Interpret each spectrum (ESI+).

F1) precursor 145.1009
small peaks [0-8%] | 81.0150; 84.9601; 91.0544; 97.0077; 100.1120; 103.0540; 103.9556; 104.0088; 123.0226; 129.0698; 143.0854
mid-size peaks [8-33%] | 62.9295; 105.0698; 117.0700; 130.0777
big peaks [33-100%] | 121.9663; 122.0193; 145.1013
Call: Composition C11H13+; not identified further. This scan alone may not settle the call. Some main peaks are unassigned, so the spectrum may be mixed. Elutes at 3.9 min.

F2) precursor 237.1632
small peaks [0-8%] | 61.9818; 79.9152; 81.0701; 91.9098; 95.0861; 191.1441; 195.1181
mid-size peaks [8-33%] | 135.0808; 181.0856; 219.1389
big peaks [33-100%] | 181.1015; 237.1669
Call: Neutral losses: C4H8 to 181.1015. Small ions: 95.0861 C7H11+, 81.0701 C6H9+. Elutes at 4.4 min.

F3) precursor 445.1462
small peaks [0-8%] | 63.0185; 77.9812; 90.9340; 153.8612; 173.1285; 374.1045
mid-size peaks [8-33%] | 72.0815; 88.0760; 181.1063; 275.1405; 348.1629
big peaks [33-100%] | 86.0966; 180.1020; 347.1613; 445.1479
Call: Small ions: 173.1285 C8H17N2O2+, 88.0760 C4H10NO+, 86.0966 C5H12N+. Possible markers: 86.0966 (leucine or isoleucine immonium). Elutes at 3.2 min.

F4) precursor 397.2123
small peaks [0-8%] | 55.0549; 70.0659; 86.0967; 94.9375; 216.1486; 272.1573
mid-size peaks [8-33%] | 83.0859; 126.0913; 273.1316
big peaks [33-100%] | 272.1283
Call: Best ion formula, uncertain: C23H29N2O4+. Elutes at 3.3 min.
Assigned peaks: 272.1283: C16H18NO3+; 126.0913: C7H12NO+; 83.0859: C6H11+

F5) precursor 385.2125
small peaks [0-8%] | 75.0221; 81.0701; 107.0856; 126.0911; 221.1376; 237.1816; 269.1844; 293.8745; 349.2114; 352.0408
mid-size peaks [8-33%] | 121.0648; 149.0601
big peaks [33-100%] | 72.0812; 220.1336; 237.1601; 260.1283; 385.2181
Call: Ranked ion formulas (unconfirmed): C22H29N2O4+ 0.67. Top candidate: [M+H]+ of C22H28N2O4. If C22H29N2O4+: fragments: 260.1283 C15H18NO3+, 237.1601 C13H21N2O2+, 220.1336 C13H18NO2+, 149.0601 C9H9O2+, 126.0911 C7H12NO+, 121.0648 C8H9O+, 107.0856 C8H11+, 81.0701 C6H9+, 72.0812 C4H10N+. Elutes at 3.5 min.

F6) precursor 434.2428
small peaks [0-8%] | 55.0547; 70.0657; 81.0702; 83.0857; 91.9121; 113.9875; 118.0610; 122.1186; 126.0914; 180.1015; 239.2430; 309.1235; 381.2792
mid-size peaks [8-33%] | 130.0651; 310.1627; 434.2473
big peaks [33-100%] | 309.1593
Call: Ranked ion formulas (unconfirmed): C26H32N3O3+ 0.26. Small ions: 130.0651 C9H8N+. Elutes at 3.7 min.

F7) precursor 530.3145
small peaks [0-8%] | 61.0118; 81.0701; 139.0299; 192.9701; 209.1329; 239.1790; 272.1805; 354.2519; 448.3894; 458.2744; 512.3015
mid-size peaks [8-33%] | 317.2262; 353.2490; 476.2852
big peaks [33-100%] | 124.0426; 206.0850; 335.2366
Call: Best ion formula, uncertain: C27H48NO7S+. The call may need more than this one scan. Elutes at 3.7 min.
Assigned peaks: 476.2852: C27H42NO4S+ (loss of 3 H2O); 458.2744: C27H40NO3S+ (loss of H8O4); 353.2490: C24H33O2+; 335.2366: C24H31O+; 317.2262: C24H29+; 239.1790: C18H23+; 209.1329: C16H17+; 206.0850: C8H16NO3S+; 124.0426: C3H10NO2S+; 81.0701: C6H9+

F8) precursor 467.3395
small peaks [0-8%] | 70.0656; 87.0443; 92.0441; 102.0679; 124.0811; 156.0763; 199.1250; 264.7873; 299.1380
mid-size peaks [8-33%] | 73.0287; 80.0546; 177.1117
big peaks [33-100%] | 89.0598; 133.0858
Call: Ranked ion formulas (unconfirmed): C24H51O6S+ 0.11. Small ions: 156.0763 C6H10N3O2+, 133.0858 C6H13O3+, 89.0598 C4H9O2+, 87.0443 C4H7O2+, 73.0287 C3H5O2+. Possible markers: 133.0858 (polyethylene glycol unit), 89.0598 (polyethylene glycol unit). Elutes at 3.4 min.

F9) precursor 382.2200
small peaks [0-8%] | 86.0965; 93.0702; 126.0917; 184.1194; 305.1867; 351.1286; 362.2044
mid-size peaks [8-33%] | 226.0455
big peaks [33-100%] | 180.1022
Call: Ranked ion formulas (unconfirmed): C18H33NNaO6+ 0.12. Elutes at 3.4 min.

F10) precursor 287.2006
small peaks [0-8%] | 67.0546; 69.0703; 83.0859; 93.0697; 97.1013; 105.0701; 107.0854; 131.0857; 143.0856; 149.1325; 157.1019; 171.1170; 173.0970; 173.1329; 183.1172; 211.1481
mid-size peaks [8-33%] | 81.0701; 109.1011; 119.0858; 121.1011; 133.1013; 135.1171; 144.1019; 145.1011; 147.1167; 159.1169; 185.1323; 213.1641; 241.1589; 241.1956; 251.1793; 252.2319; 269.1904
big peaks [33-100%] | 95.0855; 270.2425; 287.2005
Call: Composition C19H27O2+; not identified further. Elutes at 4.1 min.
Assigned peaks: 287.2005: precursor; 269.1904: C19H25O+ (loss of H2O); 251.1793: C19H23+ (loss of 2 H2O); 241.1956: C18H25+ (loss of CH2O2); 241.1589: C17H21O+ (loss of C2H6O); 213.1641: C16H21+ (loss of C3H6O2); 211.1481: C16H19+ (loss of C3H8O2); 185.1323: C14H17+; 183.1172: C14H15+; 173.1329: C13H17+; 173.0970: C12H13O+; 171.1170: C13H15+; 159.1169: C12H15+; 157.1019: C12H13+; 149.1325: C11H17+; 147.1167: C11H15+; 145.1011: C11H13+; 143.0856: C11H11+; 135.1171: C10H15+; 133.1013: C10H13+; 131.0857: C10H11+; 121.1011: C9H13+; 119.0858: C9H11+; 109.1011: C8H13+; 107.0854: C8H11+; 105.0701: C8H9+; 97.1013: C7H13+; 95.0855: C7H11+; 93.0697: C7H9+; 83.0859: C6H11+; 81.0701: C6H9+; 69.0703: C5H9+; 67.0546: C5H7+

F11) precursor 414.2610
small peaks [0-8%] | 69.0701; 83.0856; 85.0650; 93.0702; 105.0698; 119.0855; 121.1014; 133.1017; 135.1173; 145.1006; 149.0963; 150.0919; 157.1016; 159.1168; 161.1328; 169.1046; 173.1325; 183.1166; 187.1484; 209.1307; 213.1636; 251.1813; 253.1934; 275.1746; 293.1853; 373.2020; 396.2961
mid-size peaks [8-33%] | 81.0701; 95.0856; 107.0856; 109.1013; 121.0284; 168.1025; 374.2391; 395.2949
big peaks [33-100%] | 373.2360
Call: Ranked ion formulas (unconfirmed): C18H41NO7P+ 0.13. Small ions: 168.1025 C9H14NO2+, 109.1013 C8H13+, 107.0856 C8H11+, 95.0856 C7H11+, 81.0701 C6H9+. Elutes at 4.4 min.

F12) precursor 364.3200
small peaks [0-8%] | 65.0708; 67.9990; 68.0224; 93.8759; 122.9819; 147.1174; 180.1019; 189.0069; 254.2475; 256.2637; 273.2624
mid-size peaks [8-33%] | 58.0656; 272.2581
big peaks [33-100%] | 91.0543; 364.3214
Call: Tentatively benzoxonium chloride, CCCCCCCCCCCC[N+](CCO)(CCO)Cc1ccccc1 or a related isomer (C23H42NO2, [M]+). Class: Benzene and substituted derivatives. Elutes at 3.9 min.
Assigned peaks: 364.3214: precursor; 272.2581: C16H34NO2+ (loss of C7H8); 256.2637: C16H34NO+; 254.2475: C16H32NO+; 180.1019: C10H14NO2+; 91.0543: C7H7+; 58.0656: C3H8N+
Structure candidates for C23H42NO2 [M]+, most likely first: benzoxonium chloride, CCCCCCCCCCCC[N+](CCO)(CCO)Cc1ccccc1 0.59; C[N+](C)(CCCCCCCCCCCCC(O)CO)Cc1ccccc1 (in silico) 0.06; something else 0.35

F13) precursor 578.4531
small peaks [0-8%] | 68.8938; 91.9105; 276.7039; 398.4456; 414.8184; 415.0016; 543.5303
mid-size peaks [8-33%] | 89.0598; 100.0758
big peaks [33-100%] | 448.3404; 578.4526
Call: Likely formula C33H59N3O5 ([M+H]+, ion C33H60N3O5+). Elutes at 3.7 min.

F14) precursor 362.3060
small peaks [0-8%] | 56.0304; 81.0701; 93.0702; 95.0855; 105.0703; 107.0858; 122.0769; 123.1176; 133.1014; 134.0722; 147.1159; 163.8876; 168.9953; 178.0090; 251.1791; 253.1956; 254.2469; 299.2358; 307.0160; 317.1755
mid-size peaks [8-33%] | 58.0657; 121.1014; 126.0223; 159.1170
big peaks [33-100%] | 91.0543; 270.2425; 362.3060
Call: Likely C[N+](C)(CCCCCCCCCCCCCC(=O)O)Cc1ccccc1 or a close isomer (C23H40NO2, [M]+). Class: Benzene and substituted derivatives. Elutes at 3.9 min.
Assigned peaks: 362.3060: precursor; 270.2425: C16H32NO2+ (loss of C7H8); 159.1170: C12H15+; 134.0722: C9H10O+•; 133.1014: C10H13+; 123.1176: C9H15+; 121.1014: C9H13+; 107.0858: C8H11+; 105.0703: C8H9+; 95.0855: C7H11+; 93.0702: C7H9+; 91.0543: C7H7+; 81.0701: C6H9+; 58.0657: C3H8N+
Structure candidates for C23H40NO2 [M]+, most likely first: C[N+](C)(CCCCCCCCCCCCCC(=O)O)Cc1ccccc1 0.72; something else 0.28

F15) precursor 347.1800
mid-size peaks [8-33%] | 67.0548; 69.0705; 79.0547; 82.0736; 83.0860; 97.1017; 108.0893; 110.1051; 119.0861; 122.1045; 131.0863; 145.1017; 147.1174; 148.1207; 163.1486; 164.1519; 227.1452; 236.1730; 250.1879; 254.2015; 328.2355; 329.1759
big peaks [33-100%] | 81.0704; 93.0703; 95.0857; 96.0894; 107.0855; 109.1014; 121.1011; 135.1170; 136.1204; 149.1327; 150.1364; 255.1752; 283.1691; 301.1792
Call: Small ions: 163.1486 C12H19+, 149.1327 C11H17+, 147.1174 C11H15+, 145.1017 C11H13+, 135.1170 C10H15+, 131.0863 C10H11+, 121.1011 C9H13+, 119.0861 C9H11+, 109.1014 C8H13+, 107.0855 C8H11+, 97.1017 C7H13+, 95.0857 C7H11+, 93.0703 C7H9+, 83.0860 C6H11+, 81.0704 C6H9+, 79.0547 C6H7+, 69.0705 C5H9+, 67.0548 C5H7+. Elutes at 4.5 min.

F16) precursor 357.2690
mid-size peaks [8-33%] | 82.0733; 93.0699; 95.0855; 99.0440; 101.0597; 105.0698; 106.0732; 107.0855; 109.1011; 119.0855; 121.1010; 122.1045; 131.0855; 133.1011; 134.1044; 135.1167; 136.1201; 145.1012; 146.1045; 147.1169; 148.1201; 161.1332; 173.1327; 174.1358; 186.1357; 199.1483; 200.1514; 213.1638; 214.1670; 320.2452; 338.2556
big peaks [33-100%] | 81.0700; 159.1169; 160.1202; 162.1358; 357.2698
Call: Small ions: 147.1169 C11H15+, 145.1012 C11H13+, 135.1167 C10H15+, 133.1011 C10H13+, 131.0855 C10H11+, 121.1010 C9H13+, 119.0855 C9H11+, 109.1011 C8H13+, 107.0855 C8H11+, 105.0698 C8H9+, 101.0597 C5H9O2+, 99.0440 C5H7O2+, 95.0855 C7H11+, 93.0699 C7H9+, 81.0700 C6H9+. Elutes at 4.5 min.

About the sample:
Sample origin: Rattus norvegicus
Mass spectrometer: Q Exactive
Preparation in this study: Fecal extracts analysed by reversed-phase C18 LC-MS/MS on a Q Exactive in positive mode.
This injection: material: feces; setting: normal light-dark cycle; treatment: prebiotic diet
Dataset: ONR Primary - Rat - fecal
Keywords: ONR, Stool, metabolomics, sleep, GNPS
MassIVE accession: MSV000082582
